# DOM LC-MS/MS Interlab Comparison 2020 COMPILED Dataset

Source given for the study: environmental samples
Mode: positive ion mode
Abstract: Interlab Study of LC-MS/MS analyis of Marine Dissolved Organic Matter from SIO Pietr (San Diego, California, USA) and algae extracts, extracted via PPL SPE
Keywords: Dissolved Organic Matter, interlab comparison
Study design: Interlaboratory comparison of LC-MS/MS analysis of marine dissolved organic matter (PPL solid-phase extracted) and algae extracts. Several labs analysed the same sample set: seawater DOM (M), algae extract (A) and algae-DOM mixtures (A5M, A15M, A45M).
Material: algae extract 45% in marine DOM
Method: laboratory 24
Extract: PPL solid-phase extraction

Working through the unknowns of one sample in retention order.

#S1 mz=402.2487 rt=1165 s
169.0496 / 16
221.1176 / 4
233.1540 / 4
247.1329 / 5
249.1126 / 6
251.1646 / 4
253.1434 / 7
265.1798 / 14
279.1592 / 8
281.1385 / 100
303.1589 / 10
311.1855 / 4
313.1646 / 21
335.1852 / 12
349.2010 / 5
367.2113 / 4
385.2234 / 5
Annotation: Ion C20H36NO7+, likely [M+NH4]+ of C20H32O7; structure open. Some main peaks are unassigned, so the spectrum may be mixed.

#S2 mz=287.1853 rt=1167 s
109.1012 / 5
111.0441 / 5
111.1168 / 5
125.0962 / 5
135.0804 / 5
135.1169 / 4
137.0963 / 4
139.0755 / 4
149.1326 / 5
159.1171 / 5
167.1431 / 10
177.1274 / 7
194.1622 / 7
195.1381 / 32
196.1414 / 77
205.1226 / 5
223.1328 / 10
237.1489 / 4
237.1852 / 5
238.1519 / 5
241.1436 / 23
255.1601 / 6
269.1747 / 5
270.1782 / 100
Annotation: Ion C15H27O5+, likely [M+H]+ of C15H26O5; structure open. Some main peaks are unassigned, so the spectrum may be mixed.

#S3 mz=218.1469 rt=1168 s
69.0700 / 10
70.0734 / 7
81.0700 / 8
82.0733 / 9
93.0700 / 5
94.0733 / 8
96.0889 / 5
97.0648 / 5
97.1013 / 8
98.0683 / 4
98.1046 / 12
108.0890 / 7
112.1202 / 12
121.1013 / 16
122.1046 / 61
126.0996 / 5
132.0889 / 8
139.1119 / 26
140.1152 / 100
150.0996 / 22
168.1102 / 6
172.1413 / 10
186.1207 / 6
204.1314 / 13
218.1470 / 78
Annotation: Composition C11H21O4+; not identified further. What was isolated is the M+1 isotope of that ion.

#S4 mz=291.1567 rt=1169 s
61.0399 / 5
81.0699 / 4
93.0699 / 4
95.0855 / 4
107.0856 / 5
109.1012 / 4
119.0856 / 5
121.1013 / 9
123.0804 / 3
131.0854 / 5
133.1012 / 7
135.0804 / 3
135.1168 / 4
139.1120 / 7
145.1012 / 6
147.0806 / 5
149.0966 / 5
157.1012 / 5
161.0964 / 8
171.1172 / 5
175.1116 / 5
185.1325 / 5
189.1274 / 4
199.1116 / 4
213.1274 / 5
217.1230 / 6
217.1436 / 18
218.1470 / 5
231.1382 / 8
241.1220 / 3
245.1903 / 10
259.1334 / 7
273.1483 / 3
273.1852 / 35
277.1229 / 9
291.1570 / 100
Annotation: Best ion formula, uncertain: C15H24NaO4+. This ion alone may not settle the call. Estimated probability 0.75.
Assigned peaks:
81.0699: C6H9+
93.0699: C7H9+
95.0855: C7H11+
107.0856: C8H11+
109.1012: C8H13+
119.0856: C9H11+
121.1013: C9H13+
123.0804: C8H11O+
131.0854: C10H11+
133.1012: C10H13+
135.0804: C9H11O+
135.1168: C10H15+
139.1120: C9H15O+
145.1012: C11H13+
147.0806: C10H11O+
149.0966: C10H13O+
157.1012: C12H13+
161.0964: C11H13O+
171.1172: C13H15+
175.1116: C12H15O+
185.1325: C14H17+
189.1274: C13H17O+
199.1116: C14H15O+ (CH9NaO3 lost)
213.1274: C15H17O+ (H7NaO3 lost)
217.1230: C14H17O2+ (CH7NaO2 lost)
217.1436: C11H21O4+ (C4H3Na lost)
231.1382: C15H19O2+ (H5NaO2 lost)
291.1570: C15H24NaO4+ precursor

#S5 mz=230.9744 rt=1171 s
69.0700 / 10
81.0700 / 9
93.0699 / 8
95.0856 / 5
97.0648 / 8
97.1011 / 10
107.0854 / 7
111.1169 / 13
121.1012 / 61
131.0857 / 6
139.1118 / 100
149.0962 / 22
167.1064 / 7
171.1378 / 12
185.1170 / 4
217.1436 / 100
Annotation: Unknown.

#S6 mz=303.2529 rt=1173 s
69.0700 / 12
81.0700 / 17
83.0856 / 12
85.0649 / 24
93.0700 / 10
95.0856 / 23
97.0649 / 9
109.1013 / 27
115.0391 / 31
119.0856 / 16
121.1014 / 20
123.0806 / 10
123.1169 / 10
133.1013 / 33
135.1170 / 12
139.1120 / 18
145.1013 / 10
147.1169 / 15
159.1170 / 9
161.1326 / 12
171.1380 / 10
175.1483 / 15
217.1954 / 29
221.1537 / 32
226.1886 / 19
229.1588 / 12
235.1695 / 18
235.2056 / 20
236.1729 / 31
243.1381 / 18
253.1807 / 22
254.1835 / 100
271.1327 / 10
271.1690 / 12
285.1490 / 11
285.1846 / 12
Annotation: Best ion formula, uncertain: C17H35O4+. Estimated probability 0.56.
Assigned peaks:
69.0700: C5H9+
81.0700: C6H9+
83.0856: C6H11+
85.0649: C5H9O+
93.0700: C7H9+
95.0856: C7H11+
97.0649: C6H9O+
109.1013: C8H13+
115.0391: C5H7O3+
119.0856: C9H11+
121.1014: C9H13+
123.0806: C8H11O+
123.1169: C9H15+
133.1013: C10H13+
135.1170: C10H15+
139.1120: C9H15O+
145.1013: C11H13+
147.1169: C11H15+
159.1170: C12H15+
161.1326: C12H17+
171.1380: C10H19O2+
217.1954: C16H25+ (CH10O4 lost)
235.2056: C16H27O+ (CH8O3 lost)

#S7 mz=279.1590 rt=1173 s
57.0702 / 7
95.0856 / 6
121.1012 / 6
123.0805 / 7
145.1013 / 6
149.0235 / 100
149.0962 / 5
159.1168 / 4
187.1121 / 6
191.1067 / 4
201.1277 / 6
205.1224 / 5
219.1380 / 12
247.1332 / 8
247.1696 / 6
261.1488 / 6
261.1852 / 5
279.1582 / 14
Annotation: Ion C16H23O4+, likely [M+H]+ of C16H22O4; structure open. Class: Benzene and substituted derivatives. Estimated probability 1.00.
Assigned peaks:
57.0702: C4H9+
95.0856: C7H11+
121.1012: C9H13+
123.0805: C8H11O+
145.1013: C11H13+
149.0235: C8H5O3+
149.0962: C10H13O+
159.1168: C12H15+
187.1121: C13H15O+ (C3H8O3 lost)
191.1067: C12H15O2+ (C4H8O2 lost)
201.1277: C14H17O+ (C2H6O3 lost)
205.1224: C13H17O2+ (C3H6O2 lost)
219.1380: C14H19O2+ (C2H4O2 lost)
247.1332: C15H19O3+ (CH4O lost)
261.1488: C16H21O3+ (H2O lost)
279.1582: C16H23O4+ precursor
Chance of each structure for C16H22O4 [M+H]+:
Dibutyl phthalate, CCCCOC(=O)c1ccccc1C(=O)OCCCC: 0.30
Diisobutyl phthalate, CC(C)COC(=O)c1ccccc1C(=O)OCC(C)C: 0.08
Dibutyl terephthalate, CCCCOC(=O)c1ccc(C(=O)OCCCC)cc1: 0.04
none of these: 0.58

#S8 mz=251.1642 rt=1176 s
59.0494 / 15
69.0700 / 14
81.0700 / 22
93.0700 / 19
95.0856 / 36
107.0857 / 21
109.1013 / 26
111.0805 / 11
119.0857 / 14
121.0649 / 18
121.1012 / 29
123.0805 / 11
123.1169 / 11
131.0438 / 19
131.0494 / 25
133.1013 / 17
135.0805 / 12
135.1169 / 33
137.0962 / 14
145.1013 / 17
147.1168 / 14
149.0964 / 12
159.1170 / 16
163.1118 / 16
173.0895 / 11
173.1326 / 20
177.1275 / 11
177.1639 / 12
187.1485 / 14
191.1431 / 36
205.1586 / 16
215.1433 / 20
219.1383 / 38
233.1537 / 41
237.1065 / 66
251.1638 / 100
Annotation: Ion C15H23O3+, likely [M+H]+ of C15H22O3; structure open. Estimated probability 0.96.
Assigned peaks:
59.0494: C3H7O+
69.0700: C5H9+
81.0700: C6H9+
93.0700: C7H9+
95.0856: C7H11+
107.0857: C8H11+
109.1013: C8H13+
111.0805: C7H11O+
119.0857: C9H11+
121.0649: C8H9O+
121.1012: C9H13+
123.0805: C8H11O+
123.1169: C9H15+
131.0494: C9H7O+
133.1013: C10H13+
135.0805: C9H11O+
135.1169: C10H15+
137.0962: C9H13O+
145.1013: C11H13+
147.1168: C11H15+
149.0964: C10H13O+
159.1170: C12H15+ (C3H8O3 lost)
163.1118: C11H15O+ (C4H8O2 lost)
173.1326: C13H17+ (C2H6O3 lost)
177.1275: C12H17O+ (C3H6O2 lost)
177.1639: C13H21+ (C2H2O3 lost)
187.1485: C14H19+ (CH2O2 + H2O lost)
191.1431: C13H19O+ (C2H4O2 lost)
205.1586: C14H21O+ (CH2O2 lost)
215.1433: C15H19O+ (2 H2O lost)
219.1383: C14H19O2+ (CH4O lost)
233.1537: C15H21O2+ (H2O lost)
251.1638: C15H23O3+ precursor

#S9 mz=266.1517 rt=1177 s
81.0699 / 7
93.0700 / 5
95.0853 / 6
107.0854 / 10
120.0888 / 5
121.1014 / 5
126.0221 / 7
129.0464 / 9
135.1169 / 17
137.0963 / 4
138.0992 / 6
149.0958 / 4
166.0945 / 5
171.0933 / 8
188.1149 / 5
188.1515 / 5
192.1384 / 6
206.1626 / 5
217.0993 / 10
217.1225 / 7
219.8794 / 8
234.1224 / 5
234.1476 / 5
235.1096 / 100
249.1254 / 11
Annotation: Best ion formula, uncertain: C12H25ClNO3+. This ion alone may not settle the call. Estimated probability 0.67.
Assigned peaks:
81.0699: C6H9+
93.0700: C7H9+
95.0853: C7H11+
107.0854: C8H11+
121.1014: C9H13+
129.0464: C7H10Cl+
135.1169: C10H15+
137.0963: C9H13O+
171.0933: C10H16Cl+ (C2H9NO3 lost)
217.0993: C11H18ClO2+ (CH7NO lost)
235.1096: C11H20ClO3+ (CH5N lost)
249.1254: C12H22ClO3+ (NH3 lost)

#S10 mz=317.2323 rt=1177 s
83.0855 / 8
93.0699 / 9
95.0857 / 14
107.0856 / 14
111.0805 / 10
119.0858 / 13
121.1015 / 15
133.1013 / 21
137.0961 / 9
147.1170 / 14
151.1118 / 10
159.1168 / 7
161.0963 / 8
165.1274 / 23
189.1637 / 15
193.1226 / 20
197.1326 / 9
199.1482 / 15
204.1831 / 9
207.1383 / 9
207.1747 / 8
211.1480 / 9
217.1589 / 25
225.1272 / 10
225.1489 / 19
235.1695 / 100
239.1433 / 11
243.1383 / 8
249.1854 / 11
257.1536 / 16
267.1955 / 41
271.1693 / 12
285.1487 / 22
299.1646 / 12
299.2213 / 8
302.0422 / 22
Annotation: Ion C17H33O5+, likely [M+H]+ of C17H32O5; structure open. Estimated probability 0.86.
Assigned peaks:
83.0855: C6H11+
93.0699: C7H9+
95.0857: C7H11+
107.0856: C8H11+
111.0805: C7H11O+
119.0858: C9H11+
121.1015: C9H13+
133.1013: C10H13+
137.0961: C9H13O+
147.1170: C11H15+
151.1118: C10H15O+
159.1168: C12H15+
161.0963: C11H13O+
165.1274: C11H17O+
189.1637: C14H21+
199.1482: C15H19+
207.1747: C14H23O+
217.1589: C15H21O+
235.1695: C15H23O2+ (C2H10O3 lost)
249.1854: C16H25O2+ (CH8O3 lost)
267.1955: C16H27O3+ (CH6O2 lost)
299.2213: C17H31O4+ (H2O lost)

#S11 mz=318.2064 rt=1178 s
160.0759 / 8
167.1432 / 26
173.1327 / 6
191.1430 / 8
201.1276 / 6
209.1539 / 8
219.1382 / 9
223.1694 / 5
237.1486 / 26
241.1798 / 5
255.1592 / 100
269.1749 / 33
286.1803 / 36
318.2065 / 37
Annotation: Best ion formula, uncertain: C19H28NO3+.

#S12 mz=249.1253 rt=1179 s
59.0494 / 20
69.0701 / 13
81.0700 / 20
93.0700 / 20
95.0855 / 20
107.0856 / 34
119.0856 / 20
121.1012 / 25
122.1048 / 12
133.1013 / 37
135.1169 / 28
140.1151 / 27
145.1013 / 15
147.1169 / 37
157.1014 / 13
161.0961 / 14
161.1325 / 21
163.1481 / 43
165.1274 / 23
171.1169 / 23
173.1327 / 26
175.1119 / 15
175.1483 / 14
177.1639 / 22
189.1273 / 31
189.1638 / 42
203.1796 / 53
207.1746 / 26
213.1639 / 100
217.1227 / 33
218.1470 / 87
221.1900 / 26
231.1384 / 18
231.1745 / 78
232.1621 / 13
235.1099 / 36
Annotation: Composition C13H22KO2+; not identified further. This ion alone may not settle the call.

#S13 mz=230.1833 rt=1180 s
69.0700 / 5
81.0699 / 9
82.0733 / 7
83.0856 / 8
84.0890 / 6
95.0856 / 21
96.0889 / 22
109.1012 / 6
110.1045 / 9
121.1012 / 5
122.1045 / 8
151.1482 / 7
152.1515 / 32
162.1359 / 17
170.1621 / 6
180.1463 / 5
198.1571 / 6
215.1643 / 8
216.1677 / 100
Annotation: Composition C13H25O3+; not identified further. What was isolated is the M+1 isotope of that ion.

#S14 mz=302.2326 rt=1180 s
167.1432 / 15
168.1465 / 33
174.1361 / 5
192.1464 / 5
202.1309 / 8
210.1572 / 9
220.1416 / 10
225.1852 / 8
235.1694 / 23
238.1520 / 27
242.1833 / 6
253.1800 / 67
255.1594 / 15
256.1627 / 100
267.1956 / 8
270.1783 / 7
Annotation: Composition C16H32NO4+; not identified further. This scan alone may not settle the call. Some main peaks are unassigned, so the spectrum may be mixed.

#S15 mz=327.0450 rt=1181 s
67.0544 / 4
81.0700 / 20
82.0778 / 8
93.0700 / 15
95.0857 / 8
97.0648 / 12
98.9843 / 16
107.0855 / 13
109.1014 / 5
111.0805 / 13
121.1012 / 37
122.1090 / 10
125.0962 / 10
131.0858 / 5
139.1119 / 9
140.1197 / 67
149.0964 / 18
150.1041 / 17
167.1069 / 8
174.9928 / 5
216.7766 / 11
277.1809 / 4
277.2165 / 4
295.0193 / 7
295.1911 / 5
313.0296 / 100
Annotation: Candidate ion formulas, none certain: C15H16ClO4S+ (score 0.14, explains 93%). By mass alone: 125.0962 C8H13O+, 121.1012 C9H13+, 111.0805 C7H11O+, 107.0855 C8H11+, 97.0648 C6H9O+, 95.0857 C7H11+, 93.0700 C7H9+, 81.0700 C6H9+.

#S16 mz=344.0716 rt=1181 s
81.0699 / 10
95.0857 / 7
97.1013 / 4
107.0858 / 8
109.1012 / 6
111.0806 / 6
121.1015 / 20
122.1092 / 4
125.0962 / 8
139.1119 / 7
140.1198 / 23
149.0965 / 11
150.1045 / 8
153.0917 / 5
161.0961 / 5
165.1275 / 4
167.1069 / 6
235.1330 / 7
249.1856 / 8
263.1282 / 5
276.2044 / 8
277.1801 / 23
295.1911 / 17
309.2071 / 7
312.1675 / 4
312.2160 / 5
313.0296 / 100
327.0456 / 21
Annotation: Candidate ion formulas, none certain: C15H19ClNO4S+ (score 0.22, explains 76%). Losses from the precursor: NH3 to 327.0456, CH5N to 313.0296. By mass alone: 139.1119 C9H15O+, 125.0962 C8H13O+, 121.1015 C9H13+, 111.0806 C7H11O+, 109.1012 C8H13+, 107.0858 C8H11+, 95.0857 C7H11+, 81.0699 C6H9+.
